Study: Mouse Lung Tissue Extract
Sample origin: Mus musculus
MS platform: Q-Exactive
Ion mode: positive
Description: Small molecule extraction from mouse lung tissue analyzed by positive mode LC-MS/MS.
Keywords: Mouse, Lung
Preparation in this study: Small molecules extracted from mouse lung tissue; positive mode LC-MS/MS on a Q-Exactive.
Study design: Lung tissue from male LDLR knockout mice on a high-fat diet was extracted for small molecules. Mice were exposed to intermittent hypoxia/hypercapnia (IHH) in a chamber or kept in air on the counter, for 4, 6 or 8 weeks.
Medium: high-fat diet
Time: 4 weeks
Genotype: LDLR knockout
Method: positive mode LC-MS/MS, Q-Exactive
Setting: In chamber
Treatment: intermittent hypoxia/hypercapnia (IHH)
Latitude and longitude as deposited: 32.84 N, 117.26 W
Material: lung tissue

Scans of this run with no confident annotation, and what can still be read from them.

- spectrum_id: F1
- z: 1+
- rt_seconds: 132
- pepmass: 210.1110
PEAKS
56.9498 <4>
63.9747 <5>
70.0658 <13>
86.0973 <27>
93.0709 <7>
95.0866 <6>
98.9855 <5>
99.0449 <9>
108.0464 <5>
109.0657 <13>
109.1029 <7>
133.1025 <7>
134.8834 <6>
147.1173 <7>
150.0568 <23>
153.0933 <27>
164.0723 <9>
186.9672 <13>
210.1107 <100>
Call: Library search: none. No formula scored well. Small ions: 99.0449 C5H7O2+, 95.0866 C7H11+, 86.0973 C5H12N+, 70.0658 C4H8N+.

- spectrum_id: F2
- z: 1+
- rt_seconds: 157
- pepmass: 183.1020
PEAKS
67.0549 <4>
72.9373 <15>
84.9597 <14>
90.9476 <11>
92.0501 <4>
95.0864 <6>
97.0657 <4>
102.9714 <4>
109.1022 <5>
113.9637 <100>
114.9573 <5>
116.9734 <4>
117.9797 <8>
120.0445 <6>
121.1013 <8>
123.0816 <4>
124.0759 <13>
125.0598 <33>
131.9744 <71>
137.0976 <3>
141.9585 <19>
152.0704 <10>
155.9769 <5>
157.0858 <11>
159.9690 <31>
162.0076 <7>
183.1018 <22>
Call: Likely inorganic or metal-containing ion. Estimated probability 0.80.

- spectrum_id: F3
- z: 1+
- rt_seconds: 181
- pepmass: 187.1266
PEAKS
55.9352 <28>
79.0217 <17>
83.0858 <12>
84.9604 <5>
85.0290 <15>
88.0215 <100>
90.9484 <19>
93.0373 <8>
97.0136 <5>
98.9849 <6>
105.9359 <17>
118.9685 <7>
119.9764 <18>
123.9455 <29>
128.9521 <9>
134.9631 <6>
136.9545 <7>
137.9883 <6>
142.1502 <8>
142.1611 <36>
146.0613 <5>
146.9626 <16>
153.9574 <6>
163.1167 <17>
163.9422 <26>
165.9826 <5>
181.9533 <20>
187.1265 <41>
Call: Best ion formula, uncertain: C9H19N2S+. This spectrum alone may not be enough to confirm it. Much of the strong signal is not assigned to this ion.

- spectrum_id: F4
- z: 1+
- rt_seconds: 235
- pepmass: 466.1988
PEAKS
212.0969 <4>
225.1054 <5>
226.1102 <2>
227.1208 <2>
241.1366 <2>
270.1026 <4> <C18H12N3+>
271.1070 <9> <C15H15N2O3+>
272.1158 <4>
283.1459 <2>
284.1182 <2>
285.1225 <18> <C16H17N2O3+>
286.1274 <5>
297.1224 <15> <C17H17N2O3+>
298.1301 <3> <C14H20NO6+>
331.1349 <5> <C22H19O3+>
332.1406 <4> <C20H18N3O2+>
343.1290 <14> <C18H19N2O5+>
344.1375 <4>
347.1660 <3> <C23H23O3+>
388.1653 <9> <C23H22N3O3+ loss of C2H6O3>
389.1699 <4>
393.1749 <3>
405.1848 <2>
406.1763 <47> <C23H24N3O4+ loss of C2H4O2>
407.1797 <15>
430.1843 <3>
448.1936 <3>
466.1975 <100> <C25H28N3O6+ precursor>
Call: Ion C25H28N3O6+, likely [M+H]+ of C25H27N3O6; structure open. Class: Tetrapyrroles and derivatives. Estimated probability 0.74.
Candidates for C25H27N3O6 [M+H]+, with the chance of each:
  C=CC1=C(C)C(=Cc2[nH]c(C=C3NC(=O)C(C)=C3CCC(=O)O)c(CCC(=O)O)c2C)NC1=O, p=0.30
  Uroerythrin, C=CC1=C(C)C(=O)N=C1C=c1[nH]c(=Cc2[nH]c(O)c(C)c2CCC(=O)O)c(CCC(=O)O)c1C, p=0.30
  something else, p=0.40

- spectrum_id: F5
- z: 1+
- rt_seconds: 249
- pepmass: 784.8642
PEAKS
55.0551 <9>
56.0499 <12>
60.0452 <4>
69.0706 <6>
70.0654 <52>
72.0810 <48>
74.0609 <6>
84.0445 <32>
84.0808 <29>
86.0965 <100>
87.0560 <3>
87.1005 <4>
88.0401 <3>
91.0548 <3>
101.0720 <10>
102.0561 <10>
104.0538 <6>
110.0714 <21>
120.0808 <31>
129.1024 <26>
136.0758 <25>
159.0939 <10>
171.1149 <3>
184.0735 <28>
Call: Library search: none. No formula scored well. Small ions: 120.0808 C8H10N+, 101.0720 C4H9N2O+, 86.0965 C5H12N+, 84.0808 C5H10N+, 84.0445 C4H6NO+, 74.0609 C3H8NO+, 72.0810 C4H10N+, 70.0654 C4H8N+, 69.0706 C5H9+, 56.0499 C3H6N+, 55.0551 C4H7+.

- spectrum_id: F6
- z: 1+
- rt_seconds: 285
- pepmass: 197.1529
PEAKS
55.0550 <7> <C4H7+>
57.0708 <25> <C4H9+>
69.0702 <31> <C5H9+>
74.0966 <100>
81.0700 <33> <C6H9+>
83.0857 <28> <C6H11+>
91.0547 <7> <C7H7+>
93.0704 <7> <C7H9+>
95.0855 <39> <C7H11+>
97.0657 <5> <C6H9O+>
97.1017 <8> <C7H13+>
100.0766 <23>
105.0707 <7> <C8H9+ loss of C4H12O2>
106.9928 <6>
107.0860 <13> <C8H11+ loss of C4H10O2>
109.1023 <15>
115.9650 <8>
119.0870 <21>
121.1026 <18>
123.0818 <17>
125.0039 <25>
133.1030 <16>
133.9760 <7>
135.1185 <22>
137.1328 <33> <C10H17+ loss of C2H4O2>
161.1325 <81> <C12H17+ loss of 2 H2O>
162.1373 <8>
179.1432 <45> <C12H19O+ loss of H2O>
Call: The ion is C12H21O2+. Estimated probability 1.00.

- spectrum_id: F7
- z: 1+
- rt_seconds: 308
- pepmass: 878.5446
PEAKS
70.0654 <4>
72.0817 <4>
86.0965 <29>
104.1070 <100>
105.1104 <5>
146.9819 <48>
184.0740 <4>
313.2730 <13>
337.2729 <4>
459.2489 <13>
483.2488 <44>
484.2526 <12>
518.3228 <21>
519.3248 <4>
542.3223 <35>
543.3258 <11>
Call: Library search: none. No formula scored well. Small ions: 104.1070 C5H14NO+, 86.0965 C5H12N+.

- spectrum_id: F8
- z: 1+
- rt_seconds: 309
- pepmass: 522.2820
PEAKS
60.0812 <5> <C3H10N+>
67.0545 <4>
81.0700 <6> <C6H9+>
86.0965 <19> <C5H12N+>
87.0997 <5>
88.0393 <16> <C3H6NO2+>
95.0855 <6> <C7H11+>
98.9841 <4> <H4O4P+>
104.1070 <88> <C5H14NO+>
105.1104 <22>
106.0499 <9> <C3H8NO3+>
109.1012 <3>
125.0000 <8> <C2H6O4P+>
155.0105 <7> <C3H8O5P+>
184.0735 <100> <C5H15NO4P+>
185.0770 <26>
186.0779 <7>
263.2364 <4>
337.2731 <19> <C21H37O3+>
338.2767 <6>
503.3329 <6>
Call: Best ion formula, uncertain: C24H45NO9P+. This spectrum alone may not be enough to confirm it. Estimated probability 0.54.

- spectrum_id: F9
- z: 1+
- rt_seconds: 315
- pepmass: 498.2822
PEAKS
57.0703 <7> <C4H9+>
60.0812 <6> <C3H10N+>
71.0858 <6> <C5H11+>
85.1012 <4> <C6H13+>
86.0964 <19> <C5H12N+>
87.0997 <5>
88.0393 <27> <C3H6NO2+>
95.0854 <4> <C7H11+>
98.9840 <5> <H4O4P+>
104.1069 <96> <C5H14NO+>
105.1103 <27>
106.0498 <13> <C3H8NO3+>
124.9999 <6> <C2H6O4P+>
155.0103 <14> <C3H8O5P+>
184.0734 <100> <C5H15NO4P+>
185.0770 <29>
186.0778 <9>
313.2727 <37> <C19H37O3+>
314.2760 <12>
326.2685 <4>
393.2399 <5> <C19H38O6P+>
479.3329 <6>
Call: Tentatively the lipid LPS 16:0 (C22H44NO9P, [M+H]+). This scan alone may not settle the call. Estimated probability 0.51.

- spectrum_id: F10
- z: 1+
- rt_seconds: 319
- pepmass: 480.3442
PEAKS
60.0812 <6> <C3H10N+>
62.0604 <6> <C2H8NO+>
86.0964 <26> <C5H12N+>
104.1070 <100> <C5H14NO+>
124.9999 <16> <C2H6O4P+>
155.0104 <4>
181.0260 <10> <C5H10O5P+>
184.0734 <33> <C5H15NO4P+>
240.0990 <8> <C8H19NO5P+>
310.2738 <3>
339.2890 <19> <C21H39O3+>
340.2929 <5>
480.3453 <35> <C24H51NO6P+ precursor>
Call: Ion C24H51NO6P+, likely [M+H]+ of C24H50NO6P; structure open. Class: Glycerophospholipids. Estimated probability 0.94.

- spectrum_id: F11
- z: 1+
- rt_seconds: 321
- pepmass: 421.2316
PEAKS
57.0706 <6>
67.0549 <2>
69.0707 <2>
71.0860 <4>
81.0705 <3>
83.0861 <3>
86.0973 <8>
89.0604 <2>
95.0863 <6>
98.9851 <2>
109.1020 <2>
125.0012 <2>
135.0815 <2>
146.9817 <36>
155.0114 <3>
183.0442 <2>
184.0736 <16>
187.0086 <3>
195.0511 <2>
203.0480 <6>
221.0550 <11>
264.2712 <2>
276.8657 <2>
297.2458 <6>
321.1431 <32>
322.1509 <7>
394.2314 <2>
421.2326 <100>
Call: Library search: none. No formula scored well. Small ions: 109.1020 C8H13+, 95.0863 C7H11+, 86.0973 C5H12N+, 83.0861 C6H11+, 81.0705 C6H9+, 71.0860 C5H11+, 69.0707 C5H9+, 57.0706 C4H9+.

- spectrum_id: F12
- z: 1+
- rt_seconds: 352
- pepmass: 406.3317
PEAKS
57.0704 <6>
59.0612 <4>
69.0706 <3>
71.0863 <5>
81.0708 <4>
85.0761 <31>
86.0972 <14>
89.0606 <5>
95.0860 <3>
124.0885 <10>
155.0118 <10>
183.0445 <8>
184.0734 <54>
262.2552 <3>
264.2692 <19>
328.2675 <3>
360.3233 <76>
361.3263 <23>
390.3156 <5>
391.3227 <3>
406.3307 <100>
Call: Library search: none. No formula scored well. Small ions: 89.0606 C4H9O2+, 86.0972 C5H12N+, 85.0761 C4H9N2+, 71.0863 C5H11+, 57.0704 C4H9+.

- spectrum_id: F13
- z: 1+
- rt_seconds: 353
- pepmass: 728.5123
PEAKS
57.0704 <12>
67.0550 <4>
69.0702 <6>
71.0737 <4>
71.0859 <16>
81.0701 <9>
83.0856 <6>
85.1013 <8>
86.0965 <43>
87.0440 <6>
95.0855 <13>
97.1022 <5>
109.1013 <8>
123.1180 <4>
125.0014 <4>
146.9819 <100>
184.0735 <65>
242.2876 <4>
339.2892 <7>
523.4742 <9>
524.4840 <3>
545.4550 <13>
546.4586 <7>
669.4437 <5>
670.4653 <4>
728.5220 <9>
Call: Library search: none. No formula scored well. Small ions: 109.1013 C8H13+, 95.0855 C7H11+, 87.0440 C4H7O2+, 86.0965 C5H12N+, 85.1013 C6H13+, 83.0856 C6H11+, 81.0701 C6H9+, 71.0859 C5H11+, 69.0702 C5H9+, 57.0704 C4H9+.

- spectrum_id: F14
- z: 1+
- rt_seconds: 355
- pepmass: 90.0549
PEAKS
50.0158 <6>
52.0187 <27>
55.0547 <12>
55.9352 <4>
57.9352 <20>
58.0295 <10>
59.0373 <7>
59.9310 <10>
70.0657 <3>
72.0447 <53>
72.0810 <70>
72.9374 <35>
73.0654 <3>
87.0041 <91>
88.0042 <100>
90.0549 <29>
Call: Ion C3H8NO2+, likely [M+H]+ of C3H7NO2; structure open. Much of the strong signal is not assigned to this ion.

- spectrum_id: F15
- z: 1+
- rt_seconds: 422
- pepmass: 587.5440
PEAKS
57.0343 <1> <C3H5O+>
59.0496 <10> <C3H7O+>
77.0666 <1>
79.9206 <1>
81.0319 <1> <C3H6NaO+>
95.9440 <1>
117.0923 <1>
388.7470 <1>
407.9324 <1>
472.5518 <1>
552.0613 <1>
587.5479 <100> <C36H72N2NaO2+ precursor>
Call: Tentatively N-[2-(hexadecanoylamino)ethyl]octadecanamide, CCCCCCCCCCCCCCCCCC(=O)NCCNC(=O)CCCCCCCCCCCCCCC or a related isomer (C36H72N2O2, [M+Na]+). Another ion of the same compound would help confirm this. Estimated probability 0.61.
